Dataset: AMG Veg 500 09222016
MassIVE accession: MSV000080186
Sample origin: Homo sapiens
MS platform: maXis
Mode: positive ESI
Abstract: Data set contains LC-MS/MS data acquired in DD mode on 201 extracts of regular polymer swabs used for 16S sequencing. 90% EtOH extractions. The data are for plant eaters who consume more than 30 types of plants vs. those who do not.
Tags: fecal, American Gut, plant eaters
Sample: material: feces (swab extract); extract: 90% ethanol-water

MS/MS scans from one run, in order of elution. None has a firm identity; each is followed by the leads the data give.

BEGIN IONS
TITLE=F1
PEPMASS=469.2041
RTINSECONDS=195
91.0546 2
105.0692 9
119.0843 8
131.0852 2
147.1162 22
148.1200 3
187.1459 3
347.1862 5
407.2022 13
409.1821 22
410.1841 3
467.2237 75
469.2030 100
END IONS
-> Ion formula probably C21H34NaO10+. Another ion of the same compound would help confirm this.

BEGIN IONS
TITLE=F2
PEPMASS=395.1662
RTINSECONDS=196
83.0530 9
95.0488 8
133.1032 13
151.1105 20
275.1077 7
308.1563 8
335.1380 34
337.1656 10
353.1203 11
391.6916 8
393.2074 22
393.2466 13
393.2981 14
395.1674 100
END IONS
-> Formula: undetermined. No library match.

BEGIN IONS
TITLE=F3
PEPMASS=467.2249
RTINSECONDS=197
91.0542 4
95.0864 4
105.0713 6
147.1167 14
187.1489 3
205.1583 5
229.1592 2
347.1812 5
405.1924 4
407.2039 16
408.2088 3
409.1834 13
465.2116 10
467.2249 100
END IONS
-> Ion formula probably C22H36NaO9+. (p = 0.79).
Peaks: 91.0542 C7H7+; 147.1167 C11H15+; 205.1583 C14H21O+; 229.1592 C16H21O+; 347.1812 C18H28NaO5+; 407.2039 C20H32NaO7+ (loss of C2H4O2); 467.2249 precursor

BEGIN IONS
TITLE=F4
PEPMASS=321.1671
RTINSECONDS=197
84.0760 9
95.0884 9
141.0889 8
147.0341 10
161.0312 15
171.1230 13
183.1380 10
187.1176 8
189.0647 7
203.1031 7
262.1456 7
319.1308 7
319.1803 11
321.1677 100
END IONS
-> Ion formula probably C16H26NaO5+. A better scan would help confirm this.

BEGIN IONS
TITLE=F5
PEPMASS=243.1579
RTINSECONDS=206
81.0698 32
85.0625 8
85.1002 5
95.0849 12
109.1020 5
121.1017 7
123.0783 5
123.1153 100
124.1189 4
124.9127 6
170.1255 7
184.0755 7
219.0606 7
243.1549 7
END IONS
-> The ion is C13H23O4+. A better scan would help confirm this. Much of the strong signal is not assigned to this ion.

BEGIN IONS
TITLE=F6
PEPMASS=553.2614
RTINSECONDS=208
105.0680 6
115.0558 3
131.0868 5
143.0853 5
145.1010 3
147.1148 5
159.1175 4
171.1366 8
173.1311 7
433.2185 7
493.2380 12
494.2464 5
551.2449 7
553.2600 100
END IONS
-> Ion formula probably C26H42NaO11+. A better scan would help confirm this. (p = 0.86).
Peaks: 143.0853 C11H11+; 145.1010 C11H13+; 171.1366 C10H19O2+; 173.1311 C13H17+; 493.2380 C24H38NaO9+ (loss of C2H4O2); 494.2464 C24H39NaO9+•; 553.2600 precursor

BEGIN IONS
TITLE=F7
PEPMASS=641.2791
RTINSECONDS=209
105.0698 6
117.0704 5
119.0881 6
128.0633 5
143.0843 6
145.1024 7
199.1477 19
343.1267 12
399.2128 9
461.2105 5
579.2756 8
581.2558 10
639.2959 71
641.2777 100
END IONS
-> Precursor loses C2H4O2 to 581.2558. Small ions: 143.0843 C11H11+, 117.0704 C9H9+, 105.0698 C8H9+. Formula: undetermined. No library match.

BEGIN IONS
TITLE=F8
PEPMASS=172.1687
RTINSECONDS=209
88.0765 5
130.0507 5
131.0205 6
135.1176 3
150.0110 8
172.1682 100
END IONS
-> The ion is C10H22NO+. A better scan would help confirm this.

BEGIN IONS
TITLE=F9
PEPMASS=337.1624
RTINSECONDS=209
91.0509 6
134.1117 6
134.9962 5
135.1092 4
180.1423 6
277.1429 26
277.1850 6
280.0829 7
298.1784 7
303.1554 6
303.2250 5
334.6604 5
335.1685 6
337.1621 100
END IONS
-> Ion formula probably C16H26NaO6+. The call may need more than this one scan.

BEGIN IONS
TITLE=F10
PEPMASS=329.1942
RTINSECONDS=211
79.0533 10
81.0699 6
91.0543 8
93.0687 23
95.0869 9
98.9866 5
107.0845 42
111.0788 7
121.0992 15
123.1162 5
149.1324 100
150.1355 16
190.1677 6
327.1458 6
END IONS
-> Ion C17H29O6+, likely [M+H]+ of C17H28O6; structure open. A better scan would help confirm this. (p = 0.87).
Peaks: 79.0533 C6H7+; 81.0699 C6H9+; 91.0543 C7H7+; 93.0687 C7H9+; 107.0845 C8H11+; 123.1162 C9H15+; 149.1324 C11H17+

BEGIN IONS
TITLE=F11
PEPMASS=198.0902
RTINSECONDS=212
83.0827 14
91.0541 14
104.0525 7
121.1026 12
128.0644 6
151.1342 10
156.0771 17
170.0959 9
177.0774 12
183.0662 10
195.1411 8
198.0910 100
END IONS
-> Ion formula probably C13H12NO+. A better scan would help confirm this.

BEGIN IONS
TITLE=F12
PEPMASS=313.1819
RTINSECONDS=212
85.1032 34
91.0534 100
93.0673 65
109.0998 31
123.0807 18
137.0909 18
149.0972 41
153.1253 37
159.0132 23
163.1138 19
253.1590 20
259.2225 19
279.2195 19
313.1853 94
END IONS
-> Precursor loses C2H4O2 to 253.1590. Small ions: 123.0807 C8H11O+, 91.0534 C7H7+. Commonly read as 91.0534 (benzyl or tropylium), though other structures fit. Formula: undetermined. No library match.

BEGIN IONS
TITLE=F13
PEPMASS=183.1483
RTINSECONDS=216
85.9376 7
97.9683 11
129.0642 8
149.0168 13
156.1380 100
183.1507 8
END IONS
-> The ion is C10H19N2O+. A better scan would help confirm this. (p = 0.92).
Peaks: 156.1380 C9H18NO+ (loss of HCN); 183.1507 precursor

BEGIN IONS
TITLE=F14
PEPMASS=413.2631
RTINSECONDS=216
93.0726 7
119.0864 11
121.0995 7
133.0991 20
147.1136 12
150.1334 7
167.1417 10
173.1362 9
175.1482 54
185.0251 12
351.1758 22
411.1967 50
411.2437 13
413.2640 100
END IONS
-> Formula: undetermined. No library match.

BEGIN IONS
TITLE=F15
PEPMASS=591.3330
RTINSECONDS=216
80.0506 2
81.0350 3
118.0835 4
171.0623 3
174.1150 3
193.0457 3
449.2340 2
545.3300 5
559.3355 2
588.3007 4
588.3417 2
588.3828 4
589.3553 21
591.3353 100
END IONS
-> Formula: undetermined. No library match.

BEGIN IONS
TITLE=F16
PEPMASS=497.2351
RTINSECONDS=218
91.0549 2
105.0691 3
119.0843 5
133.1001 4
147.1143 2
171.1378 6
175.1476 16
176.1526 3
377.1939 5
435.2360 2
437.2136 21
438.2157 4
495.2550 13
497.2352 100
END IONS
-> Ion formula probably C23H38NaO10+. (p = 0.68).
Peaks: 91.0549 C7H7+; 105.0691 C8H9+; 119.0843 C9H11+; 133.1001 C10H13+; 171.1378 C10H19O2+; 175.1476 C13H19+; 435.2360 C22H36NaO7+ (loss of CH2O3); 437.2136 C21H34NaO8+ (loss of C2H4O2); 497.2352 precursor

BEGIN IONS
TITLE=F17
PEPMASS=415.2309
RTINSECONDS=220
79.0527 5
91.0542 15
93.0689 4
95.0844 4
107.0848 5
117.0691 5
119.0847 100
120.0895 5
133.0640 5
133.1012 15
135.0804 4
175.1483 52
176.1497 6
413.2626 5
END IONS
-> Ion C21H35O8+, likely [M+H]+ of C21H34O8; structure open. (p = 0.87).
Ranked candidates for C21H34O8 [M+H]+: CC(=O)OC(C)C=CC1=C(C)CC(OC2OC(CO)C(O)C(O)C2O)CC1(C)C (in silico): 11%; none of these: 89%
Peaks: 91.0542 C7H7+; 95.0844 C7H11+; 107.0848 C8H11+; 117.0691 C9H9+; 119.0847 C9H11+; 133.0640 C9H9O+; 133.1012 C10H13+; 175.1483 C13H19+

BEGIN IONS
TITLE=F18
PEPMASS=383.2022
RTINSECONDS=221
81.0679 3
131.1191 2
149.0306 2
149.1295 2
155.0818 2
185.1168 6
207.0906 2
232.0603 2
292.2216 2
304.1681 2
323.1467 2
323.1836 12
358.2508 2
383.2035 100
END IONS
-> Formula: undetermined. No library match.

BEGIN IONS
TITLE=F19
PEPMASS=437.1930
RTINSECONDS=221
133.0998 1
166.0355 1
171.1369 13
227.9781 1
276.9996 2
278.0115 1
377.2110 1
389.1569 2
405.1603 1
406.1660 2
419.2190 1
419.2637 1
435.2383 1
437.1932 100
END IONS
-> Ion formula probably C24H30NaO6+. (p = 0.84).
Ranked candidates for C24H30O6 [M+Na]+: Eplerenone, COC(=O)C1CC2=CC(=O)CCC2(C)C23OC2CC2(C)C(CCC24CCC(=O)O4)C13: 18%; none of these: 82%
Peaks: 171.1369 C10H19O2+; 437.1932 precursor

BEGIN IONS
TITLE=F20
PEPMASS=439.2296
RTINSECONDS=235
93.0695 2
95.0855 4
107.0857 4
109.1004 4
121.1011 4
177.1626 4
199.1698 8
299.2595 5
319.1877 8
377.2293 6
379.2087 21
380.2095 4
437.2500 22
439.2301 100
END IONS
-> Ion C21H36NaO8+, likely [M+Na]+ of C21H36O8; structure open. (p = 0.96).
Peaks: 93.0695 C7H9+; 95.0855 C7H11+; 107.0857 C8H11+; 109.1004 C8H13+; 121.1011 C9H13+; 177.1626 C13H21+; 199.1698 C12H23O2+; 377.2293 C20H34NaO5+ (loss of CH2O3); 379.2087 C19H32NaO6+ (loss of C2H4O2); 439.2301 precursor

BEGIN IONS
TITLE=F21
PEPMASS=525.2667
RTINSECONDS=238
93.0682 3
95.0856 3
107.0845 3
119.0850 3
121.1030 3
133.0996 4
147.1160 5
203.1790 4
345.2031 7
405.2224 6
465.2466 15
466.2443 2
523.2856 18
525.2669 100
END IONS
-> Precursor loses C2H4O2 to 465.2466, C6H12O6 to 345.2031. Small ions: 147.1160 C11H15+, 119.0850 C9H11+, 107.0845 C8H11+, 95.0856 C7H11+. Formula: undetermined. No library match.

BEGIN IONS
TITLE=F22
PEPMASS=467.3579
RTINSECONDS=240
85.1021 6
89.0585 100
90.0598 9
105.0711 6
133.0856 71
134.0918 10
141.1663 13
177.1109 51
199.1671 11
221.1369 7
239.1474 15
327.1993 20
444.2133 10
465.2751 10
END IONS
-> Formula: undetermined. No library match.

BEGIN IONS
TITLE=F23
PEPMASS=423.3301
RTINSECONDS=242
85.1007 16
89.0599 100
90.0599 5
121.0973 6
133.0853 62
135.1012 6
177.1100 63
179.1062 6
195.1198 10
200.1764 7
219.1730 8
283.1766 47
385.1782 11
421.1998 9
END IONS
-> Ion formula probably C22H47O7+. A better scan would help confirm this. (p = 0.74).
Ranked candidates for C22H46O7 [M+H]+: CCCCCCCCCCOCCOCCOCCOCCOCCOCCO: 25%; OCCCCCCCCCCCCOCCOCCOCCOCCOCCO: 3%; none of these: 72%
Peaks: 85.1007 C6H13+; 89.0599 C4H9O2+; 133.0853 C6H13O3+; 135.1012 C6H15O3+; 179.1062 C11H15O2+; 219.1730 C15H23O+

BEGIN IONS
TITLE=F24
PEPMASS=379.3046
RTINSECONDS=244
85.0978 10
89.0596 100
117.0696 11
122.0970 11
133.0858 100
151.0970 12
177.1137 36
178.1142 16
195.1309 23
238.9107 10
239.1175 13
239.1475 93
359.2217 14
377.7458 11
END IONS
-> Ion C20H43O6+, likely [M+H]+ of C20H42O6; structure open. A better scan would help confirm this. (p = 0.73).
Ranked candidates for C20H42O6 [M+H]+: 2-[2-[2-[2-(2-decoxyethoxy)ethoxy]ethoxy]ethoxy]ethanol, CCCCCCCCCCOCCOCCOCCOCCOCCO: 26%; CCCCCCC(C)CCOCCOCCOCCOCCOCCO: 5%; CCCCCC(C)CCCOCCOCCOCCOCCOCCO: 4%; CCCCCCCC(C)COCCOCCOCCOCCOCCO: 4%; CCCC(C)CCCCCOCCOCCOCCOCCOCCO: 3%; none of these: 58%
Peaks: 89.0596 C4H9O2+; 117.0696 C9H9+; 133.0858 C6H13O3+; 151.0970 C6H15O4+; 239.1475 C10H23O6+

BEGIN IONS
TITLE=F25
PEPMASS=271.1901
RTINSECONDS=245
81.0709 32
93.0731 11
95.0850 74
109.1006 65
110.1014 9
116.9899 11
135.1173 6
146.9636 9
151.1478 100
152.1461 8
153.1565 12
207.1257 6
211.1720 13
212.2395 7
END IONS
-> Ion C15H27O4+, likely [M+H]+ of C15H26O4; structure open. A better scan would help confirm this. (p = 0.84).
Peaks: 95.0850 C7H11+; 109.1006 C8H13+; 135.1173 C10H15+; 151.1478 C11H19+

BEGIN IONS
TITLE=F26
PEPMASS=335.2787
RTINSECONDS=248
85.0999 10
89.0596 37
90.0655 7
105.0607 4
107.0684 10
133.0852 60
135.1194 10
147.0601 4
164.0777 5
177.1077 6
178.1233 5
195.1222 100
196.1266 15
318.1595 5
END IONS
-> Ion C18H39O5+, likely [M+H]+ of C18H38O5; structure open. A better scan would help confirm this. (p = 0.89).
Ranked candidates for C18H38O5 [M+H]+: 2-[2-[2-(2-decoxyethoxy)ethoxy]ethoxy]ethanol, CCCCCCCCCCOCCOCCOCCOCCO: 31%; 2-[2-[2-[2-(3-methylnonoxy)ethoxy]ethoxy]ethoxy]ethanol, CCCCCCC(C)CCOCCOCCOCCOCCO: 7%; 2-[2-[2-[2-(2-methylnonoxy)ethoxy]ethoxy]ethoxy]ethanol, CCCCCCCC(C)COCCOCCOCCOCCO: 6%; 2-[2-[2-[2-(4-methylnonoxy)ethoxy]ethoxy]ethoxy]ethanol, CCCCCC(C)CCCOCCOCCOCCOCCO: 4%; 2-[2-[2-[2-(6-methylnonoxy)ethoxy]ethoxy]ethoxy]ethanol, CCCC(C)CCCCCOCCOCCOCCOCCO: 3%; none of these: 49%
Peaks: 195.1222 C8H19O5+

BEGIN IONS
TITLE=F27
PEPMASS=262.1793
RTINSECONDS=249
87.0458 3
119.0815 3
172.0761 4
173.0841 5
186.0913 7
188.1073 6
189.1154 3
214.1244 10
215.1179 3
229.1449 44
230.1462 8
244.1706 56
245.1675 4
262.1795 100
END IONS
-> The ion is C16H24NO2+. A better scan would help confirm this.

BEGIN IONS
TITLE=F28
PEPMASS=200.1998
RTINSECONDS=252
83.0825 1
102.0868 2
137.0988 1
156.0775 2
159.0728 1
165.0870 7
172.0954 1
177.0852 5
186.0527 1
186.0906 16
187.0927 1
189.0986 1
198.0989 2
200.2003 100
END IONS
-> The ion is C12H26NO+.

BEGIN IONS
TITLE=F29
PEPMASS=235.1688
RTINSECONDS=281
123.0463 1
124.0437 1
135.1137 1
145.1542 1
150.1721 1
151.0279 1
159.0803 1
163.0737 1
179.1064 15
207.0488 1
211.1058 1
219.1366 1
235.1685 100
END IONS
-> Ion C15H23O2+, likely [M+H]+ of C15H22O2; structure open. A better scan would help confirm this. (p = 0.75).
Peaks: 179.1064 C11H15O2+ (loss of C4H8); 219.1366 C14H19O2+ (loss of CH4); 235.1685 precursor
